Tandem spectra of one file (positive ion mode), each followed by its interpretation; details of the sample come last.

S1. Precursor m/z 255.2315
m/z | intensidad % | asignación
55.055 | 40 | C4H7+
55.935 | 53 | 
57.071 | 72 | C4H9+
67.055 | 24 | C5H7+
69.071 | 51 | C5H9+
71.086 | 31 | C5H11+
81.070 | 31 | C6H9+
83.086 | 33 | C6H11+
93.070 | 34 | C7H9+
95.086 | 41 | C7H11+
97.102 | 31 | C7H13+
107.086 | 22 | C8H11+
121.101 | 21 | C9H13+
135.117 | 30 | C10H15+
183.912 | 43 | 
195.138 | 32 | 
201.922 | 26 | 
203.938 | 25 | 
213.923 | 100 | 
219.211 | 24 | C16H27+ (2 H2O lost)
231.933 | 27 | 
236.938 | 37 | 
Annotation: Ion formula C16H31O2+; adduct and structure open. (p = 0.99). Eluted at 0.8 min.

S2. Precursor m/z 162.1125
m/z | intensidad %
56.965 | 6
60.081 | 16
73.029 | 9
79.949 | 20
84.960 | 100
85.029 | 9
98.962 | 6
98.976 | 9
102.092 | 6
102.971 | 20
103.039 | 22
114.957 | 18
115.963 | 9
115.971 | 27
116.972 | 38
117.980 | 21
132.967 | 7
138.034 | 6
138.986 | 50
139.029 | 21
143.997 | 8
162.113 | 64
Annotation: Ion formula C7H16NO3+; adduct and structure open. Much of the strong signal is not assigned to this ion. Eluted at 0.9 min.

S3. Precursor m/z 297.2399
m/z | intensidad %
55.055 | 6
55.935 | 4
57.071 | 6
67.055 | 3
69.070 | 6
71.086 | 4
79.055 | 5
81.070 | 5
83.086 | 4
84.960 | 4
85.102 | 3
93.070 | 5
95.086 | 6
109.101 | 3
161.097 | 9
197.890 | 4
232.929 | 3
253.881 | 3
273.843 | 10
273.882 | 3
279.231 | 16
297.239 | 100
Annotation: Mass differences fit H2O to 279.231. Small ions: 95.086 C7H11+, 93.070 C7H9+, 85.102 C6H13+, 83.086 C6H11+, 81.070 C6H9+, 79.055 C6H7+, 71.086 C5H11+, 69.070 C5H9+, 67.055 C5H7+, 57.071 C4H9+, 55.055 C4H7+. Eluted at 0.9 min.

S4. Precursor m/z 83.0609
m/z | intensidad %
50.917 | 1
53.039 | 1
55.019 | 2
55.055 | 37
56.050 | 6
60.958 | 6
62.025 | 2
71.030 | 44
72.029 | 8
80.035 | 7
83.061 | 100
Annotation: Ion C4H7N2+, likely [M+H]+ of C4H6N2; structure open. Eluted at 0.9 min.

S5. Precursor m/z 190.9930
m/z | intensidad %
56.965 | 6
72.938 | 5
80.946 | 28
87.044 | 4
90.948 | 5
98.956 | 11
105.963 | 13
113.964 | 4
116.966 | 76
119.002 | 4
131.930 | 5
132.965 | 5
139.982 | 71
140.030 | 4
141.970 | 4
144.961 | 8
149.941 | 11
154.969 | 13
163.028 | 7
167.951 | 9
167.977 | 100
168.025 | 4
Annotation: Likely inorganic or metal-containing ion. (p = 0.80). Eluted at 0.9 min.

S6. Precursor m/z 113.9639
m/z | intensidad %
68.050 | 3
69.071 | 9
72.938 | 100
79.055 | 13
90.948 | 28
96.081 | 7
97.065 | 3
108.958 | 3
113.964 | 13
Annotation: Likely iron adduct ion: FeC2H4NO+. (p = 0.97). Eluted at 0.9 min.

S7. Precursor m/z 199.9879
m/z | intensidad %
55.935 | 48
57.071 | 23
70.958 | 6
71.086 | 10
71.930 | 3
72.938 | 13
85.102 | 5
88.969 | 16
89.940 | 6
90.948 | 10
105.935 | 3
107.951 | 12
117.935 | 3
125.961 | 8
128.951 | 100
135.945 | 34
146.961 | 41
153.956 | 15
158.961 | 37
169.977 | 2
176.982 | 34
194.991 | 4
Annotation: Likely inorganic or metal-containing ion. (p = 0.80). Eluted at 0.9 min.

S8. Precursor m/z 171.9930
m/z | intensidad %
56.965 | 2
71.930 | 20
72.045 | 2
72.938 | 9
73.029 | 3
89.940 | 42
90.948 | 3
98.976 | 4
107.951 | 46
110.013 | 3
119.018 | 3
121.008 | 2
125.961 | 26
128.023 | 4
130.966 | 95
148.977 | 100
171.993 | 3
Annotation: Likely inorganic or metal-containing ion. (p = 0.80). Eluted at 0.9 min.

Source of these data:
Mass spectrometer: Q Exactive
Study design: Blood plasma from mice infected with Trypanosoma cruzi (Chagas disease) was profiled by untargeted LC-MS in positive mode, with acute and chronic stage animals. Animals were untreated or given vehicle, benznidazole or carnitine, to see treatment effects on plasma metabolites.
Run type: pooled QC
Method: polar C18, positive mode, Q Exactive
Dataset: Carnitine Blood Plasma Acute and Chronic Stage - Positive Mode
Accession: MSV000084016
